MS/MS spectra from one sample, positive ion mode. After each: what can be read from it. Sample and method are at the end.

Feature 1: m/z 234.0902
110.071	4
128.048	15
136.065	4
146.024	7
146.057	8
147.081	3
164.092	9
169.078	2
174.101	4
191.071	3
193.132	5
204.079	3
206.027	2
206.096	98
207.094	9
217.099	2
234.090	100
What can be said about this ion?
Composition C16H12NO+; not identified further. This scan alone may not settle the call. Retention time: 8.4 min.

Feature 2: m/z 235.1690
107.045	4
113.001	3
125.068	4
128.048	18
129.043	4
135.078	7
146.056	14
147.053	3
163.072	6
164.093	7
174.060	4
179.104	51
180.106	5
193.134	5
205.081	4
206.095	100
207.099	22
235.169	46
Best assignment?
Tentative composition C15H23O2+. Retention time: 8.4 min.

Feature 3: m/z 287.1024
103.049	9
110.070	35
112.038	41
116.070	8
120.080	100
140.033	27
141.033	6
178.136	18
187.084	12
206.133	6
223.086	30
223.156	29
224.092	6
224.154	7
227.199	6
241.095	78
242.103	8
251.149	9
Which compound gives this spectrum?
Tentatively O=C(NC(Cc1ccccc1)C(=O)O)c1ncccc1O (C15H14N2O4, [M+H]+). Retention time: 8.4 min.
Assigned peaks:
  103.049 C3H7N2O2+
  112.038 C5H6NO2+
  116.070 C5H10NO2+
  120.080 C8H10N+
  140.033 C6H6NO3+
  223.086 C14H11N2O+
  241.095 C14H13N2O2+
Possible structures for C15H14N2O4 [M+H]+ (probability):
  57% O=C(NC(Cc1ccccc1)C(=O)O)c1ncccc1O
  43% none of these

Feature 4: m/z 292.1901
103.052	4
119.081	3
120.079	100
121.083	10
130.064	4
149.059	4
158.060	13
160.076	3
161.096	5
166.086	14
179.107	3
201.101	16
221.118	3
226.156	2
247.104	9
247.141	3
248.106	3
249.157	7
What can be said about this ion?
Ion C17H26NO3+, likely [M+H]+ of C17H25NO3; structure open. This scan alone may not settle the call. Retention time: 8.5 min.
Assigned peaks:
  120.079 C8H10N+
  130.064 C9H8N+
  158.060 C10H8NO+

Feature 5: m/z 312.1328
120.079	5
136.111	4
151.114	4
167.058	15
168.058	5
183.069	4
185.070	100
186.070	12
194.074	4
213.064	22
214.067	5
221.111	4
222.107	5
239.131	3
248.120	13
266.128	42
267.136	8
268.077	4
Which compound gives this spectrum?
Ion C17H18N3O3+, likely [M+H]+ of C17H17N3O3; structure open. This scan alone may not settle the call. Retention time: 8.6 min.
Assigned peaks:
  136.111 C9H14N+
  167.058 C11H7N2+
  185.070 C11H9N2O+
  213.064 C12H9N2O2+
  266.128 C16H16N3O+
Possible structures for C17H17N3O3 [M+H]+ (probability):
  28% CC(C)C(NC(=O)c1cc2c(cn1)[nH]c1ccccc12)C(=O)O
  8% CC(C)C(NC(=O)c1nccc2c1[nH]c1ccccc12)C(=O)O (in silico)
  64% none of these

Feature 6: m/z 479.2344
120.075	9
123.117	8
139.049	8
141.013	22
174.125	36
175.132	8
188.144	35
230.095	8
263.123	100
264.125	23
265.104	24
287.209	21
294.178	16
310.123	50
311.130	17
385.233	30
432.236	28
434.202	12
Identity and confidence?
Tentative composition C22H36N2NaO8+. This scan alone may not settle the call. Retention time: 8.7 min.
Assigned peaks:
  123.117 C9H15+
  139.049 C6H7N2O2+
  174.125 C10H17NNa+
  175.132 C9H19O3+
  230.095 C17H12N+
  263.123 C13H20NaO4+
  265.104 C14H17O5+
  287.209 C18H27N2O+
  310.123 C13H21NNaO6+

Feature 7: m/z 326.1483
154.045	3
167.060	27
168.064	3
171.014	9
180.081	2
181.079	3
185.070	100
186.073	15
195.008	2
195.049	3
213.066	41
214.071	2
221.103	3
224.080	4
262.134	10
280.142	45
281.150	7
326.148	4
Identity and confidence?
Tentatively CC(C)CC(NC(=O)c1cc2c(cn1)[nH]c1ccccc12)C(=O)O or a related isomer (C18H19N3O3, [M+H]+). Retention time: 8.9 min.
Assigned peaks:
  167.060 C11H7N2+
  185.070 C11H9N2O+
  224.080 C13H10N3O+
  280.142 C17H18N3O+
  326.148 C18H20N3O3+ precursor
Possible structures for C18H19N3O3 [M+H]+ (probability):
  50% CC(C)CC(NC(=O)c1cc2c(cn1)[nH]c1ccccc12)C(=O)O
  7% CCC(C)C(NC(=O)c1cc2c(cn1)[nH]c1ccccc12)C(=O)O
  43% none of these

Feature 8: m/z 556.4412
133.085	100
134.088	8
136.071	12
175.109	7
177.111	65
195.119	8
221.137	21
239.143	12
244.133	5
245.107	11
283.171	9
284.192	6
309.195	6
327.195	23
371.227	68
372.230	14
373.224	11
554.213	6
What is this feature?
Ion C28H62NO9+, likely [M+NH4]+ of C28H58O9; structure open. This scan alone may not settle the call. Retention time: 9.1 min.
Assigned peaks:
  133.085 C6H13O3+
  177.111 C8H17O4+
  221.137 C10H21O5+
  371.227 C16H35O9+
Possible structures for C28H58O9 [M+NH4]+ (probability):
  38% Octaethylene glycol monododecyl ether, CCCCCCCCCCCCOCCOCCOCCOCCOCCOCCOCCOCCO
  62% none of these

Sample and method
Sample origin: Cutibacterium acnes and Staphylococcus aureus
Instrument: maXis
Treatment: coculture
Strain: KPA171202 and JE2
Setting: anaerobic culture
Method: C18 reversed phase, ESI positive, maXis Q-TOF
Material: culture supernatant XAD16 extract
Medium: BHI liquid medium
Dataset: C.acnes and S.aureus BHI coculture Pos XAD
